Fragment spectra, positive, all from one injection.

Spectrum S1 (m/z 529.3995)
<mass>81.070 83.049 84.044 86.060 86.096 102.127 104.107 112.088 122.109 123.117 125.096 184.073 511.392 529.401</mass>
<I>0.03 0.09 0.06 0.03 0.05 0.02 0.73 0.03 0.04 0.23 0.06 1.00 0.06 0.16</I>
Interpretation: Candidate ion formulas, none certain: C32H53N2O4+ 0.89. Under C32H53N2O4+: fragments: 125.096 C8H13O+, 123.117 C9H15+, 104.107 C5H14NO+, 86.096 C5H12N+, 84.044 C4H6NO+, 83.049 C5H7O+. It comes off at 22.9 min.

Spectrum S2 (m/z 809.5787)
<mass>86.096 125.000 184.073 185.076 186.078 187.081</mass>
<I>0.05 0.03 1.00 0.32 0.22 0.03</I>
<label>"C5H12N+" "" "C5H15NO4P+" "" "" ""</label>
Interpretation: Ion formula probably C45H82N2O8P+. It comes off at 22.9 min.

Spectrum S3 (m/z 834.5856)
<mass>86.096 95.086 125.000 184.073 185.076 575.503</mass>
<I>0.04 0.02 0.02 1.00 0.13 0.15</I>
<label>"" "" "" "C5H15NO4P+" "" "C37H67O4+"</label>
Interpretation: Probably PC 36:2;O3, C44H84NO11P, as [M+H]+. Estimated probability 0.75. It comes off at 22.9 min.

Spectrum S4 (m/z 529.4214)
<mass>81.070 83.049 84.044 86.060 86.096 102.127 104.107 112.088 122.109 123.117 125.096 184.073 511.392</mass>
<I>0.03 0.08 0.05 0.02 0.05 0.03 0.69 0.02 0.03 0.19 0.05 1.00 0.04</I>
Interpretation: Low-mass fragments fit 125.096 C8H13O+, 123.117 C9H15+, 104.107 C5H14NO+, 86.096 C5H12N+, 83.049 C5H7O+. It comes off at 22.9 min.

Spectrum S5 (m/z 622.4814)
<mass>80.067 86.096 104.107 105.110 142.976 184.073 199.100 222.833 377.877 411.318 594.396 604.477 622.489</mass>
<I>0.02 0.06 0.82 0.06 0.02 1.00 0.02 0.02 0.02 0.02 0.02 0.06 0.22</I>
<label>"" "C5H12N+" "C5H14NO+" "" "" "C5H15NO4P+" "" "" "" "" "" "" ""</label>
Interpretation: Composition C33H69NO7P+; not identified further. Estimated probability 0.93. It comes off at 22.9 min.

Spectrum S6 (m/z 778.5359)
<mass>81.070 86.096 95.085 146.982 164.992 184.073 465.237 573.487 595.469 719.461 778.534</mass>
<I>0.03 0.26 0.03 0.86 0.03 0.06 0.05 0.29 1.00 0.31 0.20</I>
<label>"" "C5H12N+" "" "C2H5NaO4P+" "" "" "C23H39NaO6P+" "C37H65O4+" "" "C39H69NaO8P+ (loss of C3H9N)" "C42H78NNaO8P+ precursor"</label>
Interpretation: Ion formula probably C42H78NNaO8P+. Class: Glycerophospholipids. Estimated probability 0.51. It comes off at 22.9 min.

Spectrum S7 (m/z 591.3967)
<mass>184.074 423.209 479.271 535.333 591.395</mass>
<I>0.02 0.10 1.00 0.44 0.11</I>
<label>"" "" "C30H40O3P+" "C34H48O3P+ (loss of C4H8)" "C38H56O3P+ precursor"</label>
Interpretation: Ion C38H56O3P+, likely [M+H]+ of C38H55O3P; structure open. Estimated probability 0.82. It comes off at 22.9 min.
Candidates for C38H55O3P [M+H]+, with the chance of each: (4-tert-butylphenyl) bis(2,4-ditert-butylphenyl) phosphite, CC(C)(C)c1ccc(OP(Oc2ccc(C(C)(C)C)cc2C(C)(C)C)Oc2ccc(C(C)(C)C)cc2C(C)(C)C)cc1: 0.12; not listed: 0.88

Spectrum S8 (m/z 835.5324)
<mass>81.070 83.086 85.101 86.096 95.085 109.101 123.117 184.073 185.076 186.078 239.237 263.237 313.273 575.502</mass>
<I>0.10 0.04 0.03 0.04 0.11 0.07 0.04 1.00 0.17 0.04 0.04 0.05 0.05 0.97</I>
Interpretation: Low-mass fragments fit 109.101 C8H13+, 95.085 C7H11+, 81.070 C6H9+. It comes off at 23.0 min.

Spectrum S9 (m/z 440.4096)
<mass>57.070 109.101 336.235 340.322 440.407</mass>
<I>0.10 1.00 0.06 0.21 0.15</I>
<label>"C4H9+" "C8H13+" "" "" "C27H54NO3+ precursor"</label>
Interpretation: Ion formula probably C27H54NO3+. Estimated probability 0.88. It comes off at 23.0 min.

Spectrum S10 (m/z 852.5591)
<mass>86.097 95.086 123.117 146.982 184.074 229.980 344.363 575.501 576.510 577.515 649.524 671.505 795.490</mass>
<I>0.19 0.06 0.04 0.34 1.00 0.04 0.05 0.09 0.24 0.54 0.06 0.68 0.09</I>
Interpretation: Composition C43H83NO13P+; not identified further. Another ion of the same compound would help confirm this. It comes off at 23.0 min.

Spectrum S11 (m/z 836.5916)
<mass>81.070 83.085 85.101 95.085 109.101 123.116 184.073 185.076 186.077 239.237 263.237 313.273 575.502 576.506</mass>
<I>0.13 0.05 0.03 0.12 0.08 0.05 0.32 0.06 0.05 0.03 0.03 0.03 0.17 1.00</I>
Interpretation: Ion formula probably C44H85NO11P+. What was isolated is the M+2 isotope of that ion. It comes off at 23.0 min.

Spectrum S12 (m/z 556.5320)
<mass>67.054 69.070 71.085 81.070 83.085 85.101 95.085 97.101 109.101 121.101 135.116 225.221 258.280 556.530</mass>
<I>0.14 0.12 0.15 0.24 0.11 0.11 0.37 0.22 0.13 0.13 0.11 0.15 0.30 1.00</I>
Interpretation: Low-mass fragments fit 135.116 C10H15+, 121.101 C9H13+, 109.101 C8H13+, 97.101 C7H13+, 95.085 C7H11+, 85.101 C6H13+, 83.085 C6H11+, 81.070 C6H9+, 71.085 C5H11+, 69.070 C5H9+, 67.054 C5H7+. It comes off at 23.0 min.

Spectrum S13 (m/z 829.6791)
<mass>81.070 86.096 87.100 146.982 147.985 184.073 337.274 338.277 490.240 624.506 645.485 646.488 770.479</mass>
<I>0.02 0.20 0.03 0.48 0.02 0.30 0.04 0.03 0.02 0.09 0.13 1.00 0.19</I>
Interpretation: Ion formula probably C47H94N2O7P+. This scan alone may not settle the call. It comes off at 23.0 min.

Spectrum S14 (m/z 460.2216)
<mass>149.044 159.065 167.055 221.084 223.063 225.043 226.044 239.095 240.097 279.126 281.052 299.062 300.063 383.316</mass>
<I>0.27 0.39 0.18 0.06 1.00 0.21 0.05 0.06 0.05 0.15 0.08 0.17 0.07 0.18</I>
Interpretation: Reads as siloxane background ion. Estimated probability 0.95. It comes off at 23.0 min.

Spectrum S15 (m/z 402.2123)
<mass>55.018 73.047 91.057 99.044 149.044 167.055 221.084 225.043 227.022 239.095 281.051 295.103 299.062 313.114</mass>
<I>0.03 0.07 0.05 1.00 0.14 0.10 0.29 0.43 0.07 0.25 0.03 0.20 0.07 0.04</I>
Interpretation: Reads as siloxane background ion. Estimated probability 0.95. It comes off at 23.1 min.

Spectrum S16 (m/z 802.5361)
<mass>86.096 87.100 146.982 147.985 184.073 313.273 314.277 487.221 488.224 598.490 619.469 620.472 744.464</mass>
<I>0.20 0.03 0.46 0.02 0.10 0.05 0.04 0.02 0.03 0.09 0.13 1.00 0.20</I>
<label>"C5H12N+" "" "C2H5NaO4P+" "" "" "C19H37O3+" "" "" "" "C33H70NNaO4P+" "" "" ""</label>
Interpretation: Composition C44H78NNaO8P+; not identified further. Class: Glycerophospholipids. Estimated probability 0.92. It comes off at 23.1 min.

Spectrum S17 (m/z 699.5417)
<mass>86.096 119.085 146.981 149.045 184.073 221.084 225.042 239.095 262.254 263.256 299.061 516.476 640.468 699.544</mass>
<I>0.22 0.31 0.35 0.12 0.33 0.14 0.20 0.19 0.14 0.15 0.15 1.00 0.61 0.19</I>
<label>"C5H12N+" "C9H11+" "C2H5NaO4P+" "" "" "" "" "" "" "" "" "C34H62NO2+" "C34H68NNaO6P+ (loss of C3H9N)" "C37H77N2NaO6P+ precursor"</label>
Interpretation: Tentatively the lipid SM 32:0;O2 (C37H77N2O6P, [M+Na]+). Estimated probability 0.66. It comes off at 23.1 min.

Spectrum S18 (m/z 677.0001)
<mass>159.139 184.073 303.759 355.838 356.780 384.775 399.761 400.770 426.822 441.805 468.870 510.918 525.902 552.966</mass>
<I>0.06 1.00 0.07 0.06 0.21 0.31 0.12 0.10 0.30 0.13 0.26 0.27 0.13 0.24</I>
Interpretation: Reads as inorganic or metal-containing ion. Estimated probability 0.80. It comes off at 23.1 min.

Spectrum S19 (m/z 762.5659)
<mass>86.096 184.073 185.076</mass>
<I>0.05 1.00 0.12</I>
<label>"C5H12N+" "C5H15NO4P+" ""</label>
Interpretation: Tentatively the lipid PC 33:1;O (C41H81NO9P, [M]+). Estimated probability 0.86. It comes off at 23.1 min.

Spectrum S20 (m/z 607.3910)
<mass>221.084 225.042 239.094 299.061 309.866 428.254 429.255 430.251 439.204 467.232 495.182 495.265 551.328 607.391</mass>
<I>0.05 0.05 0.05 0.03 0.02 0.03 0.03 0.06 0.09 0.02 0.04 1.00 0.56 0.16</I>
<label>"" "" "" "" "" "" "" "" "C26H32O4P+" "" "" "C30H40O4P+" "C34H48O4P+ (loss of C4H8)" "C38H56O4P+ precursor"</label>
Interpretation: Ion C38H56O4P+, likely [M+H]+ of C38H55O4P; structure open. Estimated probability 0.71. It comes off at 23.2 min.
Candidates for C38H55O4P [M+H]+, with the chance of each: CC(C)(C)c1ccc(OP(=O)(Oc2ccc(C(C)(C)C)cc2C(C)(C)C)Oc2ccc(C(C)(C)C)cc2C(C)(C)C)cc1 (in silico): 0.12; (2-tert-butylphenyl) bis(2,4-ditert-butylphenyl) phosphate, CC(C)(C)c1ccc(OP(=O)(Oc2ccccc2C(C)(C)C)Oc2ccc(C(C)(C)C)cc2C(C)(C)C)c(C(C)(C)C)c1: 0.04; CC(C)(C)CC(C)(C)c1ccc(OP(=O)(Oc2ccc(C(C)(C)C)cc2)Oc2ccc(C(C)(C)CC(C)(C)C)cc2)cc1 (in silico): 0.03; not listed: 0.81

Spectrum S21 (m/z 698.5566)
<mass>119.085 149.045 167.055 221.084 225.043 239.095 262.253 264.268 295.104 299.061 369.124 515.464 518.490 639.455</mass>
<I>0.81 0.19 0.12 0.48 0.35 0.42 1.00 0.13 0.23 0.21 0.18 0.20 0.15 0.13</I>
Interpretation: Precursor loses C6H12O6 to 518.490. Low-mass fragments fit 119.085 C9H11+. It comes off at 23.2 min.

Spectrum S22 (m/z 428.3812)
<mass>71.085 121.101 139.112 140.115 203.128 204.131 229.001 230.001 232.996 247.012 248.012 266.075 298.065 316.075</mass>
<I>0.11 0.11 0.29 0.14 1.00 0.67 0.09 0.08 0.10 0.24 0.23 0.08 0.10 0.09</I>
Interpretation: Ion C26H51O4+, likely [M+H]+ of C26H50O4; structure open. What was isolated is the M+1 isotope of that ion. Estimated probability 0.77. It comes off at 23.2 min.

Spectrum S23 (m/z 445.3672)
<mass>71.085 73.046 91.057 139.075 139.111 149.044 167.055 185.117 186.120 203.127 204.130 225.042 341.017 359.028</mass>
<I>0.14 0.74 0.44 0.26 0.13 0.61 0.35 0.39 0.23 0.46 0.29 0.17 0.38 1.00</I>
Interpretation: Low-mass fragments fit 149.044 C5H9O5+, 139.111 C9H15O+, 71.085 C5H11+. It comes off at 23.2 min.

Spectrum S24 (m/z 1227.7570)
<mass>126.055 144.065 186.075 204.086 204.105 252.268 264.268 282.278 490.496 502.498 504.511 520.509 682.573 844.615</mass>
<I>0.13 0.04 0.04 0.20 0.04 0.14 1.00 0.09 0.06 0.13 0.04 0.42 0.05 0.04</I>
<label>"C6H8NO2+" "C6H10NO3+" "" "C8H14NO5+" "" "C17H34N+" "C18H34N+" "C18H36NO+" "C33H64NO+" "C34H64NO+" "C34H66NO+" "" "" "C46H86NO12+"</label>
Interpretation: Tentatively CCCCCCCCCCCCCC=CC(O)C(COC1OC(CO)C(OC2OC(COC3OC(CO)C(O)C(O)C3NC(C)=O)C(O)C(OC3OC(CO)C(O)C(O)C3O)C2O)C(O)C1O)NC(=O)CCCCCCCCCCCCCCC or a related isomer (C60H110N2O23, [M+H]+). Estimated probability 0.53. It comes off at 23.2 min.
Candidates for C60H110N2O23 [M+H]+, with the chance of each: Gb4Cer d18:1/16:0, CCCCCCCCCCCCCC=CC(O)C(COC1OC(CO)C(OC2OC(CO)C(OC3OC(CO)C(O)C(OC4OC(CO)C(O)C(O)C4NC(C)=O)C3O)C(O)C2O)C(O)C1O)NC(=O)CCCCCCCCCCCCCCC: 0.22; iGb4Cer d18:1/16:0, CCCCCCCCCCCCCC=CC(O)C(COC1OC(CO)C(OC2OC(CO)C(O)C(OC3OC(CO)C(O)C(OC4OC(CO)C(O)C(O)C4NC(C)=O)C3O)C2O)C(O)C1O)NC(=O)CCCCCCCCCCCCCCC: 0.04; CCCCCCCCCCCCCC=CC(O)C(COC1OC(CO)C(OC2OC(CO)C(OC3OC(CO)C(O)C(O)C3NC(C)=O)C(OC3OC(CO)C(O)C(O)C3O)C2O)C(O)C1O)NC(=O)CCCCCCCCCCCCCCC: 0.04; CCCCCCCCCCCCCC=CC(O)C(COC1OC(CO)C(OC2OC(COC3OC(CO)C(O)C(O)C3NC(C)=O)C(O)C(OC3OC(CO)C(O)C(O)C3O)C2O)C(O)C1O)NC(=O)CCCCCCCCCCCCCCC: 0.04; not listed: 0.66

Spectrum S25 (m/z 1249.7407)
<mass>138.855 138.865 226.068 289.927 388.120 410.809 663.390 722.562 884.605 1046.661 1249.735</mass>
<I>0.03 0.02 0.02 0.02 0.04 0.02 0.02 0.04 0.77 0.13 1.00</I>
<label>"" "" "" "" "C14H23NNaO10+" "" "" "" "" "C54H96NO18+" "C60H110N2NaO23+ precursor"</label>
Interpretation: Tentatively CCCCCCCCCCCCCC=CC(O)C(COC1OC(CO)C(OC2OC(CO)C(OC3OC(CO)C(O)C(O)C3NC(C)=O)C(OC3OC(CO)C(O)C(O)C3O)C2O)C(O)C1O)NC(=O)CCCCCCCCCCCCCCC or a related isomer (C60H110N2O23, [M+Na]+). Class: Sphingolipids. Estimated probability 0.52. It comes off at 23.2 min.

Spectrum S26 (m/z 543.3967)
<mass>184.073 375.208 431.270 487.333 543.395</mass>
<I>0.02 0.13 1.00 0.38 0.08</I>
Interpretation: Candidate ion formulas, none certain: C34H56O3P+ 0.53. If right, neutral C34H55O3P, [M+H]+. Under C34H56O3P+: fragments: 487.333 C30H48O3P+, 431.270 C26H40O3P+, 375.208 C22H32O3P+. Precursor loses C4H8 to 487.333. It comes off at 23.2 min.

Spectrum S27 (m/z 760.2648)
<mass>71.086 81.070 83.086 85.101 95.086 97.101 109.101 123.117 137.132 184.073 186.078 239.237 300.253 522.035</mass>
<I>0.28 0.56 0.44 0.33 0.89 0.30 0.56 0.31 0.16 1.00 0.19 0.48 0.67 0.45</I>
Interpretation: Low-mass fragments fit 137.132 C10H17+, 123.117 C9H15+, 109.101 C8H13+, 97.101 C7H13+, 95.086 C7H11+, 85.101 C6H13+, 83.086 C6H11+, 81.070 C6H9+, 71.086 C5H11+. It comes off at 23.3 min.

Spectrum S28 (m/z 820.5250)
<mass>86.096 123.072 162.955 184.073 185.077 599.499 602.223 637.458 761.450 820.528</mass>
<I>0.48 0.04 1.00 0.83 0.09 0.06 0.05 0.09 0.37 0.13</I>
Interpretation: Precursor loses C3H9N to 761.450. Low-mass fragments fit 86.096 C5H12N+. It comes off at 23.3 min.

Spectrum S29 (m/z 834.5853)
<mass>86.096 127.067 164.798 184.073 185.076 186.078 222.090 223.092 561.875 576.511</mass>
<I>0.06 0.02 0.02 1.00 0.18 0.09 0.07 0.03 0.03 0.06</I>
<label>"C5H12N+" "" "" "C5H15NO4P+" "" "" "" "" "" "C33H71NO4P+"</label>
Interpretation: Ion formula probably C44H85NO11P+. Estimated probability 0.53. It comes off at 23.3 min.

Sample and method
Source: Homo sapiens
Mass spectrometer: Orbitrap Eclipse
Run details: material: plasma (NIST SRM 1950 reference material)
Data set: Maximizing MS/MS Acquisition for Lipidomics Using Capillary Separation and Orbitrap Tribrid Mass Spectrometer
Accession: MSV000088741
